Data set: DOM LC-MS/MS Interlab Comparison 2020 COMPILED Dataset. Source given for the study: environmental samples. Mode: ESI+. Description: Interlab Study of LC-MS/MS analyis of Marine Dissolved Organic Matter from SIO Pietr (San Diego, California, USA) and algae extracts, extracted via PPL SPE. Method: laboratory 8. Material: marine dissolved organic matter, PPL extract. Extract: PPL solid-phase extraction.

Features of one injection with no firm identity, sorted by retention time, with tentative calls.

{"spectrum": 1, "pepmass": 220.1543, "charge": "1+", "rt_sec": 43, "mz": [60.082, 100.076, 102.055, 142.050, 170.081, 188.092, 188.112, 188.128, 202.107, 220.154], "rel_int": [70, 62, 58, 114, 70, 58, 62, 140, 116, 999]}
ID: Likely formula C10H21NO4 ([M+H]+, ion C10H22NO4+).
Peak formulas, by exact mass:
  m/z 60.082 C3H10N+ loss of C7H12O4
  m/z 100.076 C5H10NO+ loss of C5H12O3
  m/z 102.055 C4H8NO2+ loss of C6H14O2
  m/z 188.128 C9H18NO3+ loss of CH4O
  m/z 220.154 precursor

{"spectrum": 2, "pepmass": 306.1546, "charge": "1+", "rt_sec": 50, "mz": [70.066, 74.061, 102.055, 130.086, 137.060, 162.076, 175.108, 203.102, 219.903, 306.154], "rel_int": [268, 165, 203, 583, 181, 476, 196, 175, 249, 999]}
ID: Tentative composition C13H24NO7+.
Peak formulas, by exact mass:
  m/z 70.066 C4H8N+
  m/z 74.061 C3H8NO+
  m/z 102.055 C4H8NO2+
  m/z 130.086 C6H12NO2+ loss of C7H12O5
  m/z 137.060 C8H9O2+ loss of C5H15NO5
  m/z 162.076 C6H12NO4+ loss of C7H12O3
  m/z 306.154 precursor

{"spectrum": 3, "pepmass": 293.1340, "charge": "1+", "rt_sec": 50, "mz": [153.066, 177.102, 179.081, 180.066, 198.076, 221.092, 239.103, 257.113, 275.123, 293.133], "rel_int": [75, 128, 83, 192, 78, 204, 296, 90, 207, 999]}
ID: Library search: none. No confident formula. Mass differences fit H2O to 275.123, 2 H2O to 257.113, 3 H2O to 239.103.

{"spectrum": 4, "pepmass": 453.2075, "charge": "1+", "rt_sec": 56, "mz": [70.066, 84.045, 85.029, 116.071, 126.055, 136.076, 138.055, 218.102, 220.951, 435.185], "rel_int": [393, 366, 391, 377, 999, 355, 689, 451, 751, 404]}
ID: Likely formula C18H32N2O11 ([M+H]+, ion C18H33N2O11+).
Ranked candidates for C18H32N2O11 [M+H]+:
  COC1OC(CO)C(OC2OC(CO)C(OC)C(O)C2NC(C)=O)C(O)C1NC(C)=O (0.10)
  other (0.90)
Peak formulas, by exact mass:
  m/z 70.066 C4H8N+
  m/z 84.045 C4H6NO+
  m/z 85.029 C4H5O2+
  m/z 116.071 C5H10NO2+
  m/z 126.055 C6H8NO2+
  m/z 136.076 C8H10NO+
  m/z 138.055 C7H8NO2+
  m/z 218.102 C9H16NO5+

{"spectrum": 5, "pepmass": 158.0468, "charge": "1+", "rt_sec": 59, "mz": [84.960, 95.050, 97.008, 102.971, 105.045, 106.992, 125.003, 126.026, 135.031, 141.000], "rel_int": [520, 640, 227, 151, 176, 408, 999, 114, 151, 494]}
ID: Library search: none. No confident formula. Small ions: 105.045 C6H5N2+, 95.050 C6H7O+.

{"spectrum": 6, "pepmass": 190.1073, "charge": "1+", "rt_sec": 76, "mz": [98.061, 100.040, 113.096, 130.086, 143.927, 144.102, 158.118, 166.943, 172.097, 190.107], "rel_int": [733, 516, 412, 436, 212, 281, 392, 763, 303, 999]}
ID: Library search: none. No confident formula. Mass differences fit H2O to 172.097, CH2O2 to 144.102, C2H4O2 to 130.086. Small ions: 172.097 C8H14NO3+, 158.118 C8H16NO2+, 144.102 C7H14NO2+, 130.086 C6H12NO2+, 113.096 C7H13O+, 100.040 C4H6NO2+, 98.061 C5H8NO+.

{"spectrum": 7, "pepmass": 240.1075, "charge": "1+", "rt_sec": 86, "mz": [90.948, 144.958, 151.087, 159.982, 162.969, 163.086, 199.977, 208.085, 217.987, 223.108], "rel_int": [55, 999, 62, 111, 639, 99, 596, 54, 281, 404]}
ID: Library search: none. No confident formula.

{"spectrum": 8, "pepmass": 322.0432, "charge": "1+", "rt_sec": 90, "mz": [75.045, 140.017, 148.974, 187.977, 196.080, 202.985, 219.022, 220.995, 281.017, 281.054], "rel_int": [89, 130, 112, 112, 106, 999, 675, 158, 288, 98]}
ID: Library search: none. No confident formula. Small ions: 75.045 C3H7O2+.

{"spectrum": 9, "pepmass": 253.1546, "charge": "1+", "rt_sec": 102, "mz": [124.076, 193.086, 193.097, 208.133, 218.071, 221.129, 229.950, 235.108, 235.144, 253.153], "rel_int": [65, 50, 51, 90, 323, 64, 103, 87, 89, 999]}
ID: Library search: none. No confident formula. Mass differences fit H2O to 235.144, CH4O to 221.129, CH3NO to 208.133. Small ions: 124.076 C7H10NO+.

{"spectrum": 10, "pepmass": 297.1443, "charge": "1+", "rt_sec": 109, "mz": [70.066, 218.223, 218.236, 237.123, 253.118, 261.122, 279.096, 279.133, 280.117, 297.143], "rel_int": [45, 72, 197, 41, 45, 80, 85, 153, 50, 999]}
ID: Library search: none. No confident formula. Small ions: 70.066 C4H8N+. Commonly read as 70.066 (proline immonium), though other structures fit.

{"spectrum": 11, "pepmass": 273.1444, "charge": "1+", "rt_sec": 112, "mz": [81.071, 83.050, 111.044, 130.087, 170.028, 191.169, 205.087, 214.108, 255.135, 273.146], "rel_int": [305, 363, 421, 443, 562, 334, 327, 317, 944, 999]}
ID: Tentative composition C12H21N2O5+.
Peak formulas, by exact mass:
  m/z 81.071 C6H9+ loss of C6H12N2O5
  m/z 83.050 C5H7O+ loss of C7H14N2O4
  m/z 111.044 C6H7O2+ loss of C6H14N2O3
  m/z 130.087 C6H12NO2+ loss of C6H9NO3
  m/z 214.108 C10H16NO4+ loss of C2H5NO
  m/z 255.135 C12H19N2O4+ loss of H2O
  m/z 273.146 precursor

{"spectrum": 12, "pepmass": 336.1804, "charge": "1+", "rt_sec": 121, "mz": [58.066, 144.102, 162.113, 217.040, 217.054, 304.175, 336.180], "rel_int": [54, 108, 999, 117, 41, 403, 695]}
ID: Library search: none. No confident formula. Small ions: 162.113 C7H16NO3+, 144.102 C7H14NO2+.

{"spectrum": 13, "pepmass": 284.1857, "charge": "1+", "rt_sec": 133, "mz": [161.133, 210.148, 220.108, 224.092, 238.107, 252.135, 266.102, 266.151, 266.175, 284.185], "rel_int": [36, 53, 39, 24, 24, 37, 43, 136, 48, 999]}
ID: Tentative composition C15H26NO4+.

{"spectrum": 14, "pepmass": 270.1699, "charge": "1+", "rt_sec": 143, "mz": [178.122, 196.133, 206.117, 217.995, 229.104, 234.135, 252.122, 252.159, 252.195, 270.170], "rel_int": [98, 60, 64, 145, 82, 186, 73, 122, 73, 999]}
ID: Tentative composition C14H24NO4+. This ion alone may not settle the call.

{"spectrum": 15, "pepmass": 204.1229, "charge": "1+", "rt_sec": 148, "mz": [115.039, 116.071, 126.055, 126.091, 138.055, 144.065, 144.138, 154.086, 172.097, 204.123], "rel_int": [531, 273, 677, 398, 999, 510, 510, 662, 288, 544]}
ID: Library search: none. No confident formula. Mass differences fit CH4O to 172.097. Small ions: 172.097 C8H14NO3+, 144.138 C8H18NO+, 144.065 C6H10NO3+, 126.091 C7H12NO+, 116.071 C5H10NO2+, 115.039 C5H7O3+.
